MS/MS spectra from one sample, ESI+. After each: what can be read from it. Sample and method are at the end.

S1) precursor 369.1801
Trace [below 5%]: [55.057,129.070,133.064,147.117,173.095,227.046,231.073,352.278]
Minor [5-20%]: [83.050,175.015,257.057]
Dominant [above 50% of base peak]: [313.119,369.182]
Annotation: Mass differences fit C4H8 to 313.119. Fragments: 313.119 C17H17N2O4+, 257.057 C13H9N2O4+, 83.050 C5H7O+. Ion formula probably C21H25N2O4+. Retention 0.8 min.

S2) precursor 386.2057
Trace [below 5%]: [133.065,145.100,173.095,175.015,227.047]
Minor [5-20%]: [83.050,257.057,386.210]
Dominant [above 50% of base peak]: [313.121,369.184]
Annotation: Main product ions: 369.184 C19H30O5P+, 313.121 C15H22O5P+, 257.057 C11H14O5P+. Ion formula probably C19H33NO5P+. Retention 0.8 min.

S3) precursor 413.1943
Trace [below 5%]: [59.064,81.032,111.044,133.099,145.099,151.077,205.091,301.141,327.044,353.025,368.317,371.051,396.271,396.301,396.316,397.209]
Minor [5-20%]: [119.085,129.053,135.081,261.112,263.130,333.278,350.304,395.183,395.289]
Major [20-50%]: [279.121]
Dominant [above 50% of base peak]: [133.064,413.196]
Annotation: Assigned ions: 279.121 C15H19O5+, 263.130 C15H19O4+, 133.064 C9H9O+. Likely formula C24H28O6 ([M+H]+, ion C24H29O6+). Retention 0.9 min.

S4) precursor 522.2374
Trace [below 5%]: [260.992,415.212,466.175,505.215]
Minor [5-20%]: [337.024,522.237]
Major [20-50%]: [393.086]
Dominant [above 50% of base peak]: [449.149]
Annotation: Ranked ion formulas (unconfirmed): C23H40NO10S+ (94% of fragment height). Retention 0.9 min.

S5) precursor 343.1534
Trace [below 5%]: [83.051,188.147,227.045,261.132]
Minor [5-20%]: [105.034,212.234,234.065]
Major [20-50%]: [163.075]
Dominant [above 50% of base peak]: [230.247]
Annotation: Peaks explained: 163.075 C10H11O2+, 105.034 C7H5O+. Likely formula C20H22O5 ([M+H]+, ion C20H23O5+). Retention 1.0 min.

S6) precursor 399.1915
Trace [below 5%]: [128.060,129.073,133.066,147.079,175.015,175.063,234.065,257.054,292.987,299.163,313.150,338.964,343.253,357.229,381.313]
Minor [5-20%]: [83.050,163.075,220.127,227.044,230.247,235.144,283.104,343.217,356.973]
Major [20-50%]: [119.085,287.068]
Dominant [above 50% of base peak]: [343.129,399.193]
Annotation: Mass differences fit C4H8 to 343.129. Ranked ion formulas (unconfirmed): C22H27N2O5+ (60% of fragment height). Retention 1.0 min.

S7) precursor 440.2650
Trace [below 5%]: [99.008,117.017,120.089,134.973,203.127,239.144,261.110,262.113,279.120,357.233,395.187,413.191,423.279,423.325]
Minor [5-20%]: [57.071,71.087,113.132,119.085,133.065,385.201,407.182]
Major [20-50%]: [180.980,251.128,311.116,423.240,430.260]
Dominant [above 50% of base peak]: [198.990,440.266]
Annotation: Mass differences fit NH3 to 423.240. Likely Docusate, CCCCC(CC)COC(=O)CC(C(=O)OCC(CC)CCCC)S(=O)(=O)O (C20H38O7S, [M+NH4]+). Class: Fatty Acyls. Retention 1.0 min.
Chance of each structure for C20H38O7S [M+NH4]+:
- Docusate, CCCCC(CC)COC(=O)CC(C(=O)OCC(CC)CCCC)S(=O)(=O)O (72%)
- 1,4-dioctoxy-1,4-dioxobutane-2-sulfonic acid, CCCCCCCCOC(=O)CC(C(=O)OCCCCCCCC)S(=O)(=O)O (4%)
- none of these (24%)

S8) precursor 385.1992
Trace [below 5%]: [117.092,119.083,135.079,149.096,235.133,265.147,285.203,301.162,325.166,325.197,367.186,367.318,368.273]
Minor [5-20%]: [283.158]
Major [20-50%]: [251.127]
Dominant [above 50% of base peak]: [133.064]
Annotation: Assigned ions: 251.127 C14H19O4+, 133.064 C9H9O+. Likely formula C23H28O5 ([M+H]+, ion C23H29O5+). Retention 1.0 min.

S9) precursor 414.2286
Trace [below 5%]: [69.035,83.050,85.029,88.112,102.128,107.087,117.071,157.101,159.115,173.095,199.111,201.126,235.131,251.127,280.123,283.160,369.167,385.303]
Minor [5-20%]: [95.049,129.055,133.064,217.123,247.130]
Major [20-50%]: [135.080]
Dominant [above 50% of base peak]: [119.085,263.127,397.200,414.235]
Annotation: Mass differences fit NH3 to 397.200. Ranked ion formulas (unconfirmed): C24H32NO5+ (91% of fragment height); C19H37NNaO5S+ (98% of fragment height). Top candidate: [M+NH4]+ of C24H28O5. Under C24H32NO5+: fragments: 397.200 C24H29O5+, 263.127 C15H19O4+, 119.085 C9H11+. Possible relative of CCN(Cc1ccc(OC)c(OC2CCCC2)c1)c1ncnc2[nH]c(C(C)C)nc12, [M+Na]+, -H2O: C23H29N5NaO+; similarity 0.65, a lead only. Retention 1.0 min.

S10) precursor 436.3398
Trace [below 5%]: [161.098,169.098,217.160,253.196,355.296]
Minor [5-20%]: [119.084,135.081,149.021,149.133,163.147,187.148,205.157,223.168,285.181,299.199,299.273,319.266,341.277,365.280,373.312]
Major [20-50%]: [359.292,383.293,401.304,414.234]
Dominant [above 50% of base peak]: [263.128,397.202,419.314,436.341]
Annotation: Mass differences fit NH3 to 419.314, H2O + NH3 to 401.304. The ion is C26H46NO4+. This scan alone may not settle the call. Retention 1.0 min.

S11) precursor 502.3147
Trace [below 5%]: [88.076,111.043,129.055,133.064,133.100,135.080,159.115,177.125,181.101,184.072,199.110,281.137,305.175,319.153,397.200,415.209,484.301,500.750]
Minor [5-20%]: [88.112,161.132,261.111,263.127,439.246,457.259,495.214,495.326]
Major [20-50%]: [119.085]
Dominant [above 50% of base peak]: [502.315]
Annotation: Mass differences fit C2H7N to 457.259. Ranked ion formulas (unconfirmed): C29H44NO6+ (79% of fragment height). Top candidate: [M+H]+ of C29H43NO6. Under C29H44NO6+: assigned ions: 457.259 C27H37O6+, 119.085 C9H11+. Retention 1.0 min.

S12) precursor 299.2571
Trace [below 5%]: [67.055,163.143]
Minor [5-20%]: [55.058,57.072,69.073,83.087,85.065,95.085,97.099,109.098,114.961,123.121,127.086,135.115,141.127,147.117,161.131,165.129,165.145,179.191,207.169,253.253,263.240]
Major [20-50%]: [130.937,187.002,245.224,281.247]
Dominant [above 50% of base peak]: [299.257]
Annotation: Mass differences fit H2O to 281.247, CH2O2 to 253.253, 3 H2O to 245.224. The ion is C18H35O3+. This scan alone may not settle the call. Retention 1.0 min.

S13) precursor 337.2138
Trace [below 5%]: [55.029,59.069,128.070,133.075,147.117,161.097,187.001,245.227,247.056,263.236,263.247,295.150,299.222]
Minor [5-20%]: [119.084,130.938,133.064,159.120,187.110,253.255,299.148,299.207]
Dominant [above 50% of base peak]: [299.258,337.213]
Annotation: Ion formula probably C18H34KO3+. This ion alone may not settle the call. Retention 1.0 min.

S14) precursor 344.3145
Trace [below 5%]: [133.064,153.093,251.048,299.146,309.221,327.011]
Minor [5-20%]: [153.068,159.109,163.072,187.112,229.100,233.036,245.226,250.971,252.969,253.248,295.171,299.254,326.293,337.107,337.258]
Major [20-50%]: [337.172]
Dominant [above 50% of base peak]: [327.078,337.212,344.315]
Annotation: Ion formula probably C20H42NO3+. This scan alone may not settle the call. Some main peaks are unassigned, so the spectrum may be mixed. Retention 1.0 min.

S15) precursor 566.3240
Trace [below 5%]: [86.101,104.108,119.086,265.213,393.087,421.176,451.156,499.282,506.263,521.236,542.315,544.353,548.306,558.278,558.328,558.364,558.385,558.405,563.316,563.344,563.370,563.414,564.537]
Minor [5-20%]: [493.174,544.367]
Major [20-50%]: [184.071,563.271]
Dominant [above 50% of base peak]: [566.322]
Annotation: The ion is C28H50NNaO7P+. This scan alone may not settle the call. Retention 1.1 min.

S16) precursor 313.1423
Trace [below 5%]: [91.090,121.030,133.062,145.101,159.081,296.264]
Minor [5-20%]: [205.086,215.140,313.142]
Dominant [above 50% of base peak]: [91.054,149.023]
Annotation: Fragment formulas: 205.086 C12H13O3+, 149.023 C8H5O3+, 91.054 C7H7+. [M+H]+ of C19H20O4; probably Benzyl butyl phthalate, CCCCOC(=O)c1ccccc1C(=O)OCc1ccccc1 or a near isomer. Class: Benzene and substituted derivatives. Retention 1.1 min.
Chance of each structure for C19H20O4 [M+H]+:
- Benzyl butyl phthalate, CCCCOC(=O)c1ccccc1C(=O)OCc1ccccc1 (45%)
- none of these (55%)

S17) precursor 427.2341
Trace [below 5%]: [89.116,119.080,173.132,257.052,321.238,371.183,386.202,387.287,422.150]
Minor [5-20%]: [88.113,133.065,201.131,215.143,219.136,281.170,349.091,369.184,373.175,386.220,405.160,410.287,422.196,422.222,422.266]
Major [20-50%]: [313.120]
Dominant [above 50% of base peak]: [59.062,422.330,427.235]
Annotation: By mass alone: 173.132 C13H17+, 88.113 C5H14N+. Retention 1.1 min.

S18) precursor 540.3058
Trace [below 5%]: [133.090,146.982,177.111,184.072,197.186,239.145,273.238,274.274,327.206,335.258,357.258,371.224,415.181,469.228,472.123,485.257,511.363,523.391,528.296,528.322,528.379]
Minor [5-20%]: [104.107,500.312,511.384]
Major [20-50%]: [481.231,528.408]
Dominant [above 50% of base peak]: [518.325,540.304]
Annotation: Mass differences fit C3H9N to 481.231. Assigned ions: 481.231 C23H39NaO7P+, 104.107 C5H14NO+. The ion is C26H48NNaO7P+. Retention 1.1 min.

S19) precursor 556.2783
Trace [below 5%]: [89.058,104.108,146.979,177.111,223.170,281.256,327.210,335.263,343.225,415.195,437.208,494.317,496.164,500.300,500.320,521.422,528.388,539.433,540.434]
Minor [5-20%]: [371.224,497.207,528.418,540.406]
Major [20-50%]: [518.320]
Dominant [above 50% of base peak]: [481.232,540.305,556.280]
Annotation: Mass differences fit C3H9N to 497.207. The ion is C26H48KNO7P+. This ion alone may not settle the call. Retention 1.1 min.

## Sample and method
Sample metadata: run type: pooled QC
Dataset: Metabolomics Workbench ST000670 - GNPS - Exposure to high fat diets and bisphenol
